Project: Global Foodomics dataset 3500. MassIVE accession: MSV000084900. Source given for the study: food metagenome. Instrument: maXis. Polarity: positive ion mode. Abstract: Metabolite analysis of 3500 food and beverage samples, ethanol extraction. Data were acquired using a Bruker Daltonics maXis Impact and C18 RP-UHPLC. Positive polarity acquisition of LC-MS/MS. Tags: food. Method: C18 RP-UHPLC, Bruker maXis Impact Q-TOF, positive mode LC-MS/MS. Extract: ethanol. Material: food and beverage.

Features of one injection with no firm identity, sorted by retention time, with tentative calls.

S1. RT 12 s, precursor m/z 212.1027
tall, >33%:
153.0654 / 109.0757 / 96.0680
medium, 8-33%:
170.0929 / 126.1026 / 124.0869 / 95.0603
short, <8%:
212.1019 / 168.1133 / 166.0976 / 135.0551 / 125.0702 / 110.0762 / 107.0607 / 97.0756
[M+H]+ of C9H13N3O3, probably N-Acetyl-3-methylhistidine, CC(=O)NC(Cc1cncn1C)C(=O)O. Likely class: Carboxylic acids and derivatives.
Peak formulas, by exact mass: 212.1019 = C9H14N3O3+ (precursor); 170.0929 = C7H12N3O2+ loss of C2H2O; 168.1133 = C8H14N3O+ loss of CO2; 166.0976 = C8H12N3O+ loss of CH2O2; 153.0654 = C7H9N2O2+ (*C(Cc1cncn1C)C(=O)O); 135.0551 = C7H7N2O+ loss of C2H7NO2; 126.1026 = C6H12N3+ loss of C3H2O3; 125.0702 = C6H9N2O+ loss of C3H5NO2; 124.0869 = C6H10N3+ loss of C3H4O3; 109.0757 = C6H9N2+; 107.0607 = C6H7N2+; 97.0756 = C5H9N2+ (*Cc1cncn1C); 95.0603 = C5H7N2+ (*Cc1cncn1C)
Ranked candidates for C9H13N3O3 [M+H]+: 0.78 N-Acetyl-3-methylhistidine, CC(=O)NC(Cc1cncn1C)C(=O)O; 0.03 N-Acetyl-1-methyl-histidine, CC(=O)NC(Cc1cn(C)cn1)C(=O)O; 0.19 not listed

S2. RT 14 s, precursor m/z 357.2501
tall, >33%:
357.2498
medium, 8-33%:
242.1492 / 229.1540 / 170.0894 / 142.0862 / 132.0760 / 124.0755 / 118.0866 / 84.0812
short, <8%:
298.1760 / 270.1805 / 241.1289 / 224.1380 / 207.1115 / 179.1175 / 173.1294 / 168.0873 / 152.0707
Losses from the precursor: C3H9N to 298.1760. Low-mass fragments fit 152.0707 C8H10NO2+, 142.0862 C7H12NO2+, 118.0866 C5H12NO2+, 84.0812 C5H10N+. Candidate ion formulas, none certain: C17H33N4O4+ (score 0.24, explains 79%). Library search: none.

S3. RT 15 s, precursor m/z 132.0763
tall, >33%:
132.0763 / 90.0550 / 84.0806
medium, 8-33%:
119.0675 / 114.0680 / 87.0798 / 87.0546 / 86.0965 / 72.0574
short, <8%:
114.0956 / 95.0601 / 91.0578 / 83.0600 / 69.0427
[M+H]+ of C4H9N3O2, probably Creatine, CN(CC(=O)O)C(=N)N. Likely class: Carboxylic acids and derivatives. A better scan would help confirm this.
Peak formulas, by exact mass: 132.0763 = C4H10N3O2+ (precursor); 90.0550 = C3H8NO2+ loss of CH2N2; 87.0546 = C3H7N2O+ loss of CH3NO
Ranked candidates for C4H9N3O2 [M+H]+: 0.80 Creatine, CN(CC(=O)O)C(=N)N; 0.20 not listed

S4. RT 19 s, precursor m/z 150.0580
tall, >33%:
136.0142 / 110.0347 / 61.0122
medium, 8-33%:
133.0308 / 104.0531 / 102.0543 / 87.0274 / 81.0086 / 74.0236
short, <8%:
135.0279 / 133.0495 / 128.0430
The ion is C5H12NO2S+. May be an in-source fragment. Some main peaks are unassigned, so the spectrum may be mixed.

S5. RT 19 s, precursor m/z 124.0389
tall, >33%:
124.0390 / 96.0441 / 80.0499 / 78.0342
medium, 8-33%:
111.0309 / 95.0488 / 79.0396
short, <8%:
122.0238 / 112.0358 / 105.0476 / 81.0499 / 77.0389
[M+H]+ of C6H5NO2, probably nicotinic acid, O=C(O)c1cccnc1. Likely class: Pyridines and derivatives.
Peak formulas, by exact mass: 124.0390 = C6H6NO2+ (precursor); 111.0309 = C5H5NO2+•; 96.0441 = C5H6NO+ loss of CO; 80.0499 = C5H6N+ loss of CO2; 78.0342 = C5H4N+ loss of CH2O2
Ranked candidates for C6H5NO2 [M+H]+: 0.88 nicotinic acid, O=C(O)c1cccnc1; 0.12 not listed

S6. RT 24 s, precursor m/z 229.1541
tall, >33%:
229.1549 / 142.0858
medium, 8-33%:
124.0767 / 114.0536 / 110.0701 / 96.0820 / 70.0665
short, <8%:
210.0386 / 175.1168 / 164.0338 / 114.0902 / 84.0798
[M]+ of C11H21N2O3, probably Tmap, CC(C(=O)N1CCCC1C(=O)[O-])[N+](C)(C)C. A better scan would help confirm this.
Peak formulas, by exact mass: 229.1549 = C11H21N2O3+ (precursor); 142.0858 = C7H12NO2+ loss of C4H9NO; 114.0902 = C6H12NO+; 84.0798 = C5H10N+
Ranked candidates for C11H20N2O3 [M]+: 0.73 Tmap, CC(C(=O)N1CCCC1C(=O)[O-])[N+](C)(C)C; 0.27 not listed

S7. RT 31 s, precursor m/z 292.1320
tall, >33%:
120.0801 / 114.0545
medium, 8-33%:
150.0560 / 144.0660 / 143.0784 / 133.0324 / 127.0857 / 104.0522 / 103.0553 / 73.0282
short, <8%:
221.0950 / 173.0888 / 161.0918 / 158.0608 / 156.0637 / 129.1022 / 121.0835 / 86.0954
Low-mass fragments fit 144.0660 C6H10NO3+, 129.1022 C6H13N2O+, 120.0801 C8H10N+, 114.0545 C5H8NO2+, 86.0954 C5H12N+, 73.0282 C3H5O2+. No confident formula. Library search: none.

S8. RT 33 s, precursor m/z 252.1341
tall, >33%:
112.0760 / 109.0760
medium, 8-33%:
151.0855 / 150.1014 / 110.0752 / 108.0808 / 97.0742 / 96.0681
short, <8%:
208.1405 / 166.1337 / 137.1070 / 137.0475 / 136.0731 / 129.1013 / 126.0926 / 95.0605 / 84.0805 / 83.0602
Tentative composition C12H18N3O3+. This ion alone may not settle the call.
Peak formulas, by exact mass: 166.1337 = C9H16N3+ loss of C3H2O3; 151.0855 = C8H11N2O+; 150.1014 = C8H12N3+; 137.1070 = C8H13N2+; 129.1013 = C6H13N2O+; 112.0760 = C6H10NO+; 109.0760 = C6H9N2+; 108.0808 = C7H10N+; 95.0605 = C5H7N2+; 84.0805 = C5H10N+; 83.0602 = C4H7N2+

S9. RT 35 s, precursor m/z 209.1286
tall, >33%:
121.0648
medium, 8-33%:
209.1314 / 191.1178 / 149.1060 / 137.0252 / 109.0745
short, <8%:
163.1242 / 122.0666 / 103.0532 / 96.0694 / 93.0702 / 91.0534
The ion is C11H17N2O2+. A better scan would help confirm this.
Peak formulas, by exact mass: 191.1178 = C11H15N2O+ loss of H2O; 121.0648 = C8H9O+ loss of C3H8N2O; 103.0532 = C8H7+; 93.0702 = C7H9+; 91.0534 = C7H7+

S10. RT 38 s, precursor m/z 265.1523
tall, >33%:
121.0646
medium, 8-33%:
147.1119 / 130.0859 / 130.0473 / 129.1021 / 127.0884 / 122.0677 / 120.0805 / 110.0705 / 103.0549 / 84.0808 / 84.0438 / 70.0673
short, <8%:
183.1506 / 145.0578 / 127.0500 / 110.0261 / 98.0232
Low-mass fragments fit 147.1119 C6H15N2O2+, 129.1021 C6H13N2O+, 127.0500 C5H7N2O2+, 98.0232 C4H4NO2+, 84.0808 C5H10N+, 84.0438 C4H6NO+. No confident formula. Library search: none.

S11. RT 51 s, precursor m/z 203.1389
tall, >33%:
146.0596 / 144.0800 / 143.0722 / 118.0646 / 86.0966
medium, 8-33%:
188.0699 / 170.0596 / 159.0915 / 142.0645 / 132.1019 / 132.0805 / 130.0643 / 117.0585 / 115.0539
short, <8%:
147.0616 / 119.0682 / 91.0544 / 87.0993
Tentatively Ala-Leu, CC(C)CC(NC(=O)C(C)N)C(=O)O or a related isomer (C9H18N2O3, [M+H]+). Some main peaks are unassigned, so the spectrum may be mixed.

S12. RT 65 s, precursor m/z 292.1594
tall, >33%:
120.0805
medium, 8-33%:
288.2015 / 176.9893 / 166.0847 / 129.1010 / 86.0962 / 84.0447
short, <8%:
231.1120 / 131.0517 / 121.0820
Low-mass fragments fit 86.0962 C5H12N+, 84.0447 C4H6NO+. No confident formula. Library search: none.

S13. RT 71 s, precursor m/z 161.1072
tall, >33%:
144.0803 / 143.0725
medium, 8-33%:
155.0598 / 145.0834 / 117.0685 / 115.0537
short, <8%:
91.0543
[M+H]+ of C10H12N2, probably Tryptamine, NCCc1c[nH]c2ccccc12.
Peak formulas, by exact mass: 144.0803 = C10H10N+ loss of NH3; 143.0725 = C10H9N+•; 115.0537 = C9H7+ loss of CH6N2; 91.0543 = C7H7+ loss of C3H6N2
Ranked candidates for C10H12N2 [M+H]+: 0.83 Tryptamine, NCCc1c[nH]c2ccccc12; 0.17 not listed

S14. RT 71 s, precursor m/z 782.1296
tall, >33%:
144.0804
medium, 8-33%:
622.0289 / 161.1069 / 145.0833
Low-mass fragments fit 161.1069 C10H13N2+, 144.0804 C10H10N+. No confident formula. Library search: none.

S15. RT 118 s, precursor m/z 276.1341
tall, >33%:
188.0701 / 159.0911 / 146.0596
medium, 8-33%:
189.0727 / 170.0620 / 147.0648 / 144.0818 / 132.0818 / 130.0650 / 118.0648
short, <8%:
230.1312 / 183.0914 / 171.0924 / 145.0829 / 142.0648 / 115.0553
Likely Alanyl-tryptophan, CC(N)C(=O)NC(Cc1c[nH]c2ccccc12)C(=O)O or a close isomer (C14H17N3O3, [M+H]+). Likely class: Carboxylic acids and derivatives.
Peak formulas, by exact mass: 188.0701 = C11H10NO2+ loss of C3H8N2O; 183.0914 = C12H11N2+ loss of C2H7NO3; 159.0911 = C10H11N2+; 146.0596 = C9H8NO+; 142.0648 = C10H8N+; 130.0650 = C9H8N+; 118.0648 = C8H8N+
Ranked candidates for C14H17N3O3 [M+H]+: 0.71 Alanyl-tryptophan, CC(N)C(=O)NC(Cc1c[nH]c2ccccc12)C(=O)O; 0.29 not listed

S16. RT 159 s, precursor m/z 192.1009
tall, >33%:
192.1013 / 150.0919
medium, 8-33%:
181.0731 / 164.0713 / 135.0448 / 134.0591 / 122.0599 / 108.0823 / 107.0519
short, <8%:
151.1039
The ion is C11H14NO2+. A better scan would help confirm this.
Peak formulas, by exact mass: 192.1013 = C11H14NO2+ (precursor); 164.0713 = C9H10NO2+ loss of C2H4; 150.0919 = C9H12NO+ loss of C2H2O; 134.0591 = C8H8NO+ loss of C3H6O; 122.0599 = C7H8NO+ loss of C4H6O

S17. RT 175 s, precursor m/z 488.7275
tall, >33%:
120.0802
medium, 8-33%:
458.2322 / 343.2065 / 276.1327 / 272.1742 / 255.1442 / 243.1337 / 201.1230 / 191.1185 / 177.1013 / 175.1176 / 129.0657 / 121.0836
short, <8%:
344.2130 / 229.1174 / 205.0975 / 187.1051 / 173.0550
Low-mass fragments fit 173.0550 C6H9N2O4+, 129.0657 C5H9N2O2+, 120.0802 C8H10N+. No confident formula. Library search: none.

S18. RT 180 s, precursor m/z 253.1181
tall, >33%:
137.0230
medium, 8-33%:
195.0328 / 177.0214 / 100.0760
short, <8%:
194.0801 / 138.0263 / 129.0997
C12H17N2O4+; most likely C12H16N2O4 as [M+H]+. No structure assigned.
Peak formulas, by exact mass: 194.0801 = C10H12NO3+ loss of C2H5NO; 137.0230 = C7H5O3+; 100.0760 = C5H10NO+

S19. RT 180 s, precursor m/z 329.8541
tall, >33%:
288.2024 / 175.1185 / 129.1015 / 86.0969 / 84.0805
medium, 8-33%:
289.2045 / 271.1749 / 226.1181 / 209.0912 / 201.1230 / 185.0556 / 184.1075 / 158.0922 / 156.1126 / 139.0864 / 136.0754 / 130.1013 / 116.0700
Low-mass fragments fit 116.0700 C5H10NO2+, 86.0969 C5H12N+, 84.0805 C5H10N+. No confident formula. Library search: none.

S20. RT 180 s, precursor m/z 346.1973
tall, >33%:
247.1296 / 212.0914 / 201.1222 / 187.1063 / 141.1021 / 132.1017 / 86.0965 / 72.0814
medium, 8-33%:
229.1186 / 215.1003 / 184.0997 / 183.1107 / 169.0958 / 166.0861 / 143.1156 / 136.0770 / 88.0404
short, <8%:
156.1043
C15H28N3O6+; most likely C15H27N3O6 as [M+H]+. No structure assigned.
Peak formulas, by exact mass: 247.1296 = C10H19N2O5+ loss of C5H9NO; 229.1186 = C10H17N2O4+; 212.0914 = C10H14NO4+; 201.1222 = C9H17N2O3+; 187.1063 = C8H15N2O3+; 166.0861 = C9H12NO2+; 141.1021 = C7H13N2O+; 132.1017 = C6H14NO2+; 86.0965 = C5H12N+; 72.0814 = C4H10N+
Ranked candidates for C15H27N3O6 [M+H]+: 0.11 Val-Asp-Leu, CC(C)CC(NC(=O)C(CC(=O)O)NC(=O)C(N)C(C)C)C(=O)O; 0.89 not listed

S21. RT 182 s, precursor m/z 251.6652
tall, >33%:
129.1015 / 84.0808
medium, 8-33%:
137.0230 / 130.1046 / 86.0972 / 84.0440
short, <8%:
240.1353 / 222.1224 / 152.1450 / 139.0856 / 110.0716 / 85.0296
No confident formula. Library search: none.

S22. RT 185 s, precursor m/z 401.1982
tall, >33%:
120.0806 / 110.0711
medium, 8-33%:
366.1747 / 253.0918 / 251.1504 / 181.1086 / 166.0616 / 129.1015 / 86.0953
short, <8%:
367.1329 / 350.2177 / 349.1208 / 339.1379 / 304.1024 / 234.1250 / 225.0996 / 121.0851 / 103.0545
Low-mass fragments fit 120.0806 C8H10N+, 103.0545 C8H7+. No confident formula. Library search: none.

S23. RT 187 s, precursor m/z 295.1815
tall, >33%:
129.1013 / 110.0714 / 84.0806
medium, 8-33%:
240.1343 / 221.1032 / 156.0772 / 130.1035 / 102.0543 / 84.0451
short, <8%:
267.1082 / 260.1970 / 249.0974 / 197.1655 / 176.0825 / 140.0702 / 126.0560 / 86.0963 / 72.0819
Low-mass fragments fit 86.0963 C5H12N+, 84.0806 C5H10N+, 84.0451 C4H6NO+. No confident formula. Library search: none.

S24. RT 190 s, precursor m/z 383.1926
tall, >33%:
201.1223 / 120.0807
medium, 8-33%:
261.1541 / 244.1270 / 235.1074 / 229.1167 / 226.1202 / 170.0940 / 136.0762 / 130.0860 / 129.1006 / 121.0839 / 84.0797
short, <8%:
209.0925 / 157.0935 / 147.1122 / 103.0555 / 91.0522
Low-mass fragments fit 147.1122 C6H15N2O2+, 136.0762 C8H10NO+, 120.0807 C8H10N+. No confident formula. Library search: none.

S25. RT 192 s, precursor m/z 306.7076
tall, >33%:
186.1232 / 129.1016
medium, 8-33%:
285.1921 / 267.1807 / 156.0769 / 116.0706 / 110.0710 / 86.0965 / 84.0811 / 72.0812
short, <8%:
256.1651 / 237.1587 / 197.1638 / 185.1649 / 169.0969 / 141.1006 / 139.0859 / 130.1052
Low-mass fragments fit 86.0965 C5H12N+, 84.0811 C5H10N+, 72.0812 C4H10N+. No confident formula. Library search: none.
